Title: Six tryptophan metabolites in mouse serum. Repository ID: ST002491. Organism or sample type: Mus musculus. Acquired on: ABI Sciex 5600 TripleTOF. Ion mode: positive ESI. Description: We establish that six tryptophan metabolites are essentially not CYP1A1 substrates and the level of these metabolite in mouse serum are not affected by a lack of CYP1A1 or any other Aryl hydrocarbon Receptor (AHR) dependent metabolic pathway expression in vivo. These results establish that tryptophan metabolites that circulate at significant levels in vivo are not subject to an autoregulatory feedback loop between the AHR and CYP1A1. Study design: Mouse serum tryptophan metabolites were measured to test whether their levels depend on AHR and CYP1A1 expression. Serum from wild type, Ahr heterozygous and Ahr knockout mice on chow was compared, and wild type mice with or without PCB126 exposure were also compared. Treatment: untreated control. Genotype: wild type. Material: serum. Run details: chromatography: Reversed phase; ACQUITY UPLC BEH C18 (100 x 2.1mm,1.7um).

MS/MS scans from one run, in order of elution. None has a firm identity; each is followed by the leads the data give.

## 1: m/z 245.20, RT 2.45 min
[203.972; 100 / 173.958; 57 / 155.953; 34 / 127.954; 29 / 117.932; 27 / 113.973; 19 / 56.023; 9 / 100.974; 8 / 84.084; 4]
Reads as inorganic or metal-containing ion. A better scan would help confirm this.

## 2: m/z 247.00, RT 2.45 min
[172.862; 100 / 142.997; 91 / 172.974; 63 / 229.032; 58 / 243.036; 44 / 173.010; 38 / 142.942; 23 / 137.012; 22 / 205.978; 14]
Reads as inorganic or metal-containing ion. A better scan would help confirm this.

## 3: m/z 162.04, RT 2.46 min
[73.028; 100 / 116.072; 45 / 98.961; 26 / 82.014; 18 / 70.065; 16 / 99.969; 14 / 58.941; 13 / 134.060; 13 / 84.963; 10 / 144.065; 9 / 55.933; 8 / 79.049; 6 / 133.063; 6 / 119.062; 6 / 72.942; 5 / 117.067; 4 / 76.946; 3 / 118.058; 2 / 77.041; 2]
No confident match or formula.

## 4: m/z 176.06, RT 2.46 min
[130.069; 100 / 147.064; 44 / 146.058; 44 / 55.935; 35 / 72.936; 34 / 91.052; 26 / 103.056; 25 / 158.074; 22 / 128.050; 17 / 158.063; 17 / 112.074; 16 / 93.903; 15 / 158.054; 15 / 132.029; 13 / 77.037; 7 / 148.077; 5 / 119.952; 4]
Reads as inorganic or metal-containing ion. A better scan would help confirm this.

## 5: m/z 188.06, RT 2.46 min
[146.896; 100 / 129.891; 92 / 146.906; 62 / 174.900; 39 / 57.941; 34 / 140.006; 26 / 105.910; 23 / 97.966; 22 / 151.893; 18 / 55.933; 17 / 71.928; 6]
Reads as inorganic or metal-containing ion.

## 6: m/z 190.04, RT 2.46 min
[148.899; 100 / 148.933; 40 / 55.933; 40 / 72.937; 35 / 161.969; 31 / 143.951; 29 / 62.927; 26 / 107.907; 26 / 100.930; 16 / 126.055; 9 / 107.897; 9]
Reads as inorganic or metal-containing ion. A better scan would help confirm this.

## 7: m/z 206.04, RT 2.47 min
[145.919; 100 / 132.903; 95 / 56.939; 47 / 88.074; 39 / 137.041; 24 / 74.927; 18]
Reads as inorganic or metal-containing ion. A better scan would help confirm this.

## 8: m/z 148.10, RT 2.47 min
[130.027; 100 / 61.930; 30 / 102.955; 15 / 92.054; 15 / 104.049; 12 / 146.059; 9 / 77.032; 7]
Reads as inorganic or metal-containing ion. A better scan would help confirm this.

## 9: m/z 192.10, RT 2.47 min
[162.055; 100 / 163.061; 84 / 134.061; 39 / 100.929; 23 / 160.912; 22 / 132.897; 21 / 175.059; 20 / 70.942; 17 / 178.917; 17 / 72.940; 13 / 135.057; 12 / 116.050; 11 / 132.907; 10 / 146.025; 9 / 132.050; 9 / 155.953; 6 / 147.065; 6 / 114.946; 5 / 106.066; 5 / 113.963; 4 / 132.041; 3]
Reads as inorganic or metal-containing ion. A better scan would help confirm this.

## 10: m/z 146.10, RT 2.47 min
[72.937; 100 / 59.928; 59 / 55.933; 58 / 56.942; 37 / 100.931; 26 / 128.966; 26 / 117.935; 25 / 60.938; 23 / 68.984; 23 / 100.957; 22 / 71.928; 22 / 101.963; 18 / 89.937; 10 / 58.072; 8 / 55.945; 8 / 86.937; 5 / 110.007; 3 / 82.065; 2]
Reads as inorganic or metal-containing ion.

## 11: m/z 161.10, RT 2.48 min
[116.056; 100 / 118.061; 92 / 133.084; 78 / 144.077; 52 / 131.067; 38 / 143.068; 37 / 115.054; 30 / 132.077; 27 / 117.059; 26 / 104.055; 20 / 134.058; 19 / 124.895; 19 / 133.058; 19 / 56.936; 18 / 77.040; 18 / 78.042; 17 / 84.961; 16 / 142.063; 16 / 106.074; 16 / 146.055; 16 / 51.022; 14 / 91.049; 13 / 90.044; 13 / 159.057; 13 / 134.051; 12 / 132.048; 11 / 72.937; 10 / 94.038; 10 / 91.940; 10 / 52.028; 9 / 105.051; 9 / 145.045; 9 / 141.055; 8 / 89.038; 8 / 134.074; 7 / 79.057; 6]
Reads as inorganic or metal-containing ion. A better scan would help confirm this.

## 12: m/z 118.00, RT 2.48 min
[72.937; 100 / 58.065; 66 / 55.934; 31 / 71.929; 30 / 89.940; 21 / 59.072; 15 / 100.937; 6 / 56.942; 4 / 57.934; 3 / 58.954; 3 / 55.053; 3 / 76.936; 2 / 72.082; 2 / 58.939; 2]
Reads as inorganic or metal-containing ion.

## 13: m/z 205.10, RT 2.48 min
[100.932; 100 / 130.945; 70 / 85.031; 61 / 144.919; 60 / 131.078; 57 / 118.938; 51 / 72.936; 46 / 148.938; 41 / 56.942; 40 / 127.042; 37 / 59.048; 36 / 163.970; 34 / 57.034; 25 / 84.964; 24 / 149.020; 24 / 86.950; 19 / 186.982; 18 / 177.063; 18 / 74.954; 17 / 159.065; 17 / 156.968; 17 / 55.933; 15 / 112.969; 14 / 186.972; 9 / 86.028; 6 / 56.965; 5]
Reads as inorganic or metal-containing ion. A better scan would help confirm this.

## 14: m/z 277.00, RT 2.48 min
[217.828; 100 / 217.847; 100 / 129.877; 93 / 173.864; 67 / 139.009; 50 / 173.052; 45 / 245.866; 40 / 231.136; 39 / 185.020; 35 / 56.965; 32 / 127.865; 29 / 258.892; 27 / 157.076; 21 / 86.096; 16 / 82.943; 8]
Reads as inorganic or metal-containing ion. A better scan would help confirm this.

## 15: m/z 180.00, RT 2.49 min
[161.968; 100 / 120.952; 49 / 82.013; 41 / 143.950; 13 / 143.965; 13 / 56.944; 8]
Reads as inorganic or metal-containing ion. A better scan would help confirm this.

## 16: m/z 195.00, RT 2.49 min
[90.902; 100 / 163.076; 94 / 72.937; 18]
Reads as inorganic or metal-containing ion. A better scan would help confirm this.
